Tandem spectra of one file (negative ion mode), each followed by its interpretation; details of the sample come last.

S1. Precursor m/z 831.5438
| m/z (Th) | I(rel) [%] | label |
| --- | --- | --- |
| 102.981 | 5 |  |
| 112.985 | 100 | C2H2NaO4- |
| 121.957 | 7 |  |
| 139.006 | 17 |  |
| 147.958 | 8 |  |
| 167.817 | 8 |  |
| 168.017 | 9 |  |
| 214.257 | 7 |  |
| 217.981 | 8 |  |
| 260.804 | 8 |  |
| 295.940 | 8 | C4H4NNaO11P- |
| 475.981 | 9 |  |
| 492.344 | 10 |  |
| 546.758 | 9 |  |
| 717.552 | 16 |  |
| 805.789 | 10 |  |
ID: Ion formula probably C41H81N2NaO11P-. Another ion of the same compound would help confirm this. Observed at 4.9 min. Energy setting: 35.

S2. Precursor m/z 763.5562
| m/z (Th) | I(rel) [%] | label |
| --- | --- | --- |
| 116.071 | 4 | C5H10NO2- |
| 168.113 | 5 |  |
| 397.244 | 6 |  |
| 488.420 | 23 | C28H59NO3P- |
| 506.431 | 23 | C28H61NO4P- |
| 536.441 | 10 | C29H63NO5P- |
| 717.551 | 100 | C39H78N2O7P- (CH2O2 lost) |
ID: Ion formula probably C40H80N2O9P-. This scan alone may not settle the call. Observed at 4.9 min. Energy setting: 35.

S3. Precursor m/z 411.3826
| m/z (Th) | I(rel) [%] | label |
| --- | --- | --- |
| 74.081 | 3 |  |
| 78.918 | 3 |  |
| 82.076 | 3 |  |
| 89.916 | 3 |  |
| 90.100 | 3 |  |
| 206.985 | 3 |  |
| 320.958 | 3 |  |
| 365.377 | 30 | C25H49O- (CH2O2 lost) |
| 388.048 | 3 |  |
| 411.382 | 100 | precursor |
ID: Ion formula probably C26H51O3-. Observed at 5.0 min. Energy setting: 35.

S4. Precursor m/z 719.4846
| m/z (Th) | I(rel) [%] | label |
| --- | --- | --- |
| 169.856 | 3 |  |
| 171.006 | 3 | C3H8O6P- |
| 174.955 | 4 |  |
| 217.087 | 3 | C13H13O3- |
| 253.217 | 64 | C16H29O2- |
| 255.232 | 52 | C16H31O2- |
| 483.271 | 4 | C22H44O9P- |
| 501.151 | 3 |  |
| 571.718 | 3 |  |
| 719.484 | 100 | precursor |
ID: Ion formula probably C38H72O10P-. Observed at 5.0 min. Energy setting: 35.

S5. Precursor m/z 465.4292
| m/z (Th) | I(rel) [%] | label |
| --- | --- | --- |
| 71.013 | 11 | C3H3O2- |
| 84.936 | 4 |  |
| 88.981 | 4 |  |
| 171.827 | 4 |  |
| 199.169 | 56 | C12H23O2- |
| 225.185 | 29 | C14H25O2- |
| 227.201 | 6 | C14H27O2- |
| 316.857 | 4 |  |
| 328.860 | 5 |  |
| 333.070 | 5 |  |
| 465.429 | 100 | precursor |
ID: Likely formula C30H58O3 ([M-H]-, ion C30H57O3-). Observed at 5.1 min. Energy setting: 35.
Structure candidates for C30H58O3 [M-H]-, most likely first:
- [(Z,12R)-12-hydroxyoctadec-9-enyl] dodecanoate, CCCCCCCCCCCC(=O)OCCCCCCCCC=CCC(O)CCCCCC: 12%
- 16-hydroxyhexadecyl (Z)-tetradec-9-enoate, CCCCC=CCCCCCCCC(=O)OCCCCCCCCCCCCCCCCO: 4%
- CCCCCCCCCCCCCCCC(O)C(C=O)C(=O)CCCCCCCCCCC (in silico): 3%
- other: 81%

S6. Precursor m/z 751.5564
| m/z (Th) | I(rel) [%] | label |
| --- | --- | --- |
| 130.086 | 4 | C6H12NO2- |
| 168.113 | 5 | C8H14N3O- |
| 186.123 | 5 | C8H16N3O2- |
| 310.309 | 5 | C20H40NO- |
| 379.331 | 4 |  |
| 411.259 | 7 | C20H35N4O5- |
| 462.404 | 36 | C28H52N3O2- |
| 480.414 | 33 | C28H54N3O3- |
| 510.425 | 17 |  |
| 705.550 | 100 | C40H73N4O6- (CH2O2 lost) |
ID: Ion formula probably C41H75N4O8-. Observed at 5.2 min. Energy setting: 35.

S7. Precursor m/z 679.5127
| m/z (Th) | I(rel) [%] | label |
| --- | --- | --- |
| 81.999 | 2 |  |
| 130.911 | 2 |  |
| 252.781 | 2 |  |
| 275.143 | 2 | C20H19O- |
| 399.385 | 2 | C25H51O3- |
| 402.937 | 2 |  |
| 489.429 | 19 | C32H57O3- (C8H14O5 lost) |
| 513.538 | 3 | C37H69- (C3H2O8 lost) |
| 679.513 | 100 | precursor |
ID: Composition C40H71O8-; not identified further. This scan alone may not settle the call. Observed at 5.2 min. Energy setting: 35.

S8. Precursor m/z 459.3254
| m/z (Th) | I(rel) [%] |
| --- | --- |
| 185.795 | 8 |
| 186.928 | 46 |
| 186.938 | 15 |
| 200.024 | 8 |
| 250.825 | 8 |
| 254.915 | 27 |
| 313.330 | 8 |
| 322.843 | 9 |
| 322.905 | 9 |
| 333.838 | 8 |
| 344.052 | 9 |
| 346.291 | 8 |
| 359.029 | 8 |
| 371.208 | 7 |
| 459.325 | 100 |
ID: Ion formula probably C32H43O2-. Another ion of the same compound would help confirm this. The spectrum may be mixed. Observed at 5.3 min. Energy setting: 35.

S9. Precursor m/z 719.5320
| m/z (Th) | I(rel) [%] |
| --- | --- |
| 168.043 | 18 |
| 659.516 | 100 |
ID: Ion formula probably C38H76N2O8P-. Observed at 5.3 min. Energy setting: 35.

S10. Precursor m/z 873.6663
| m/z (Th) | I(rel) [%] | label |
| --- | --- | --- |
| 103.913 | 10 |  |
| 107.851 | 13 |  |
| 121.872 | 12 |  |
| 126.021 | 17 |  |
| 130.989 | 12 | C4H4O3P- |
| 206.131 | 17 |  |
| 218.152 | 17 |  |
| 240.096 | 18 |  |
| 281.100 | 16 |  |
| 292.692 | 19 |  |
| 472.323 | 19 |  |
| 813.646 | 100 | C46H90N2O7P- (C2H4O2 lost) |
| 814.338 | 22 |  |
ID: Probably SM 42:2;O3, C47H93N2O7P, as [M+HCOO]-. This scan alone may not settle the call. Observed at 5.3 min. Energy setting: 35.

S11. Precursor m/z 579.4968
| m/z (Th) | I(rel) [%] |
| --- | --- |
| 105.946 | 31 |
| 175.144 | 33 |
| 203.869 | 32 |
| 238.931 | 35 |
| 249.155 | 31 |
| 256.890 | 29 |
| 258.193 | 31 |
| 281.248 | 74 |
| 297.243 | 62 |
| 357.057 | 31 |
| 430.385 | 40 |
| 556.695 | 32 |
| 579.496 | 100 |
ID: Ion formula probably C36H67O5-. Some main peaks are unassigned, so the spectrum may be mixed. Observed at 5.4 min. Energy setting: 35.

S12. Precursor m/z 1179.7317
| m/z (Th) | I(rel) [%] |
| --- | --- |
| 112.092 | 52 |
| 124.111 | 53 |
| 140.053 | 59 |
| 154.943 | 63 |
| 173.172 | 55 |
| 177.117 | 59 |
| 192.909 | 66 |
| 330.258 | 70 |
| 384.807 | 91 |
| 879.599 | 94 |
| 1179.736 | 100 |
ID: Ion formula probably C59H107N2O21-. This scan alone may not settle the call. Some main peaks are unassigned, so the spectrum may be mixed. Observed at 5.4 min. Energy setting: 35.

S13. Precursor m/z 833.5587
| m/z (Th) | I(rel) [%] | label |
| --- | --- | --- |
| 112.985 | 100 | C2H2NaO4- |
| 176.855 | 4 |  |
| 212.194 | 4 |  |
| 280.739 | 5 |  |
| 443.788 | 4 |  |
| 462.404 | 6 |  |
| 464.247 | 5 |  |
| 480.413 | 11 |  |
| 506.433 | 5 |  |
| 643.077 | 4 |  |
| 719.568 | 19 |  |
| 745.580 | 8 |  |
| 748.593 | 6 |  |
| 785.924 | 5 |  |
| 833.564 | 7 | precursor |
ID: Ion formula probably C43H78N4NaO10-. Another ion of the same compound would help confirm this. Observed at 5.4 min. Energy setting: 35.

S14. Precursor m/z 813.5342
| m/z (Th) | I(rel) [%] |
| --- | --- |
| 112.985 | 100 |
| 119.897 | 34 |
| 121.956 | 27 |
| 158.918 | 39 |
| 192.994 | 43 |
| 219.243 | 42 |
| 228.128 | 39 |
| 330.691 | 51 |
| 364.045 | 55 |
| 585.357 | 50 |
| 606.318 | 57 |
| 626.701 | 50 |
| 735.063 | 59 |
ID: Ion formula probably C41H79N2NaO10P-. Another ion of the same compound would help confirm this. Observed at 5.4 min. Energy setting: 35.

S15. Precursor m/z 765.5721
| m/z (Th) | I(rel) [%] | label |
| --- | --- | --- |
| 130.086 | 6 | C6H12NO2- |
| 168.113 | 5 | C8H14N3O- |
| 186.123 | 5 | C8H16N3O2- |
| 310.310 | 4 |  |
| 312.264 | 3 |  |
| 425.275 | 6 | C21H37N4O5- |
| 462.404 | 34 | C28H52N3O2- |
| 480.415 | 37 |  |
| 510.425 | 19 |  |
| 719.566 | 100 | C41H75N4O6- (CH2O2 lost) |
ID: Ion formula probably C42H77N4O8-. Observed at 5.4 min. Energy setting: 35.

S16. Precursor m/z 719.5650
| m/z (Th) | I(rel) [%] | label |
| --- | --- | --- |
| 84.907 | 9 |  |
| 126.167 | 9 |  |
| 168.043 | 17 |  |
| 170.910 | 9 |  |
| 174.956 | 10 |  |
| 180.162 | 11 |  |
| 184.047 | 9 |  |
| 216.224 | 9 |  |
| 337.921 | 11 |  |
| 399.650 | 11 |  |
| 412.718 | 10 |  |
| 462.406 | 12 | C28H52N3O2- |
| 480.419 | 24 |  |
| 526.065 | 11 |  |
| 544.845 | 11 |  |
| 577.318 | 11 |  |
| 659.516 | 100 |  |
| 659.568 | 10 |  |
| 719.573 | 42 | precursor |
ID: Ion formula probably C41H75N4O6-. Another ion of the same compound would help confirm this. Observed at 5.4 min. Energy setting: 35.

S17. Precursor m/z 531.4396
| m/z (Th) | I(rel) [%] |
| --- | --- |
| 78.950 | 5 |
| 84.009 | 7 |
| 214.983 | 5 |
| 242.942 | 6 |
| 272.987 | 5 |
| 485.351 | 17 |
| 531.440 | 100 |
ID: Composition C34H59O4-; not identified further. This scan alone may not settle the call. Observed at 5.5 min. Energy setting: 35.

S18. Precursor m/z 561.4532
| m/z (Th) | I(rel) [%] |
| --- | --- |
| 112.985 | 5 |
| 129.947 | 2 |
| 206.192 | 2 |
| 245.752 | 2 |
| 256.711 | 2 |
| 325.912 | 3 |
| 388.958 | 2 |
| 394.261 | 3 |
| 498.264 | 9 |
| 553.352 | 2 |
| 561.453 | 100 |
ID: Ion formula probably C35H61O5-. Another ion of the same compound would help confirm this. Observed at 5.5 min. Energy setting: 35.

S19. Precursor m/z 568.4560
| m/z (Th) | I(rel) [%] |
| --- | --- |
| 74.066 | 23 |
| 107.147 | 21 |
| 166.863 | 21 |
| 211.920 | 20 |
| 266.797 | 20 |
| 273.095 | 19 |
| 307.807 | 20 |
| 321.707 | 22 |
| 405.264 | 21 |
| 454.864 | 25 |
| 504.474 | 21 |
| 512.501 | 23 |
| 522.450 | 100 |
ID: Ion formula probably C33H62NO6-. This scan alone may not settle the call. Some main peaks are unassigned, so the spectrum may be mixed. The spectrum may be mixed. Observed at 5.6 min. Energy setting: 35.

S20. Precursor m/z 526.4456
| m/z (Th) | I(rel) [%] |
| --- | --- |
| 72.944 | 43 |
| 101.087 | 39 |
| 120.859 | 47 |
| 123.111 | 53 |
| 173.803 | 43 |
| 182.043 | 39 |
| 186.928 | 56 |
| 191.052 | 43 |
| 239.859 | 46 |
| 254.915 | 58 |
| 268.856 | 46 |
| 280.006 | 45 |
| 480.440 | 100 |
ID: Composition C31H60NO5-; not identified further. This scan alone may not settle the call. Some main peaks are unassigned, so the spectrum may be mixed. Observed at 5.7 min. Energy setting: 35.

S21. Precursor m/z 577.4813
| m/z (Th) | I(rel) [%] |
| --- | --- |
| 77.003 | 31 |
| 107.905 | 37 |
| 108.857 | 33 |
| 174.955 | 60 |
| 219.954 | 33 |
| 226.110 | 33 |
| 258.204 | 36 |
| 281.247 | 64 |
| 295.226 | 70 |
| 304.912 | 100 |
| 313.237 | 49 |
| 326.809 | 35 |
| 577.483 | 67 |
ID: Composition C36H65O5-; not identified further. This scan alone may not settle the call. Some main peaks are unassigned, so the spectrum may be mixed. Observed at 5.7 min. Energy setting: 35.

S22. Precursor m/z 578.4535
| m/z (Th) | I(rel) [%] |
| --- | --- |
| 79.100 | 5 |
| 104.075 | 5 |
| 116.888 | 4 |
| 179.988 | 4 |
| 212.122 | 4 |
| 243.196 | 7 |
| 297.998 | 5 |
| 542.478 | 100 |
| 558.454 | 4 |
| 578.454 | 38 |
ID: Losses from the precursor: HCl to 542.478. Tentative formulas, best first: C32H65ClNO5- (54% of fragment height). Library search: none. Observed at 5.7 min. Energy setting: 35.

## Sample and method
Organism or sample type: Homo sapiens
Mass spectrometer: Obitrap ID-X Tribrid
Time: 834 days post-mortem
Method: HILIC, negative ESI, metabolomics
Clinical group: deceased body donor
Material: tibial bone
Decomposition stage: Skeletonised
Study: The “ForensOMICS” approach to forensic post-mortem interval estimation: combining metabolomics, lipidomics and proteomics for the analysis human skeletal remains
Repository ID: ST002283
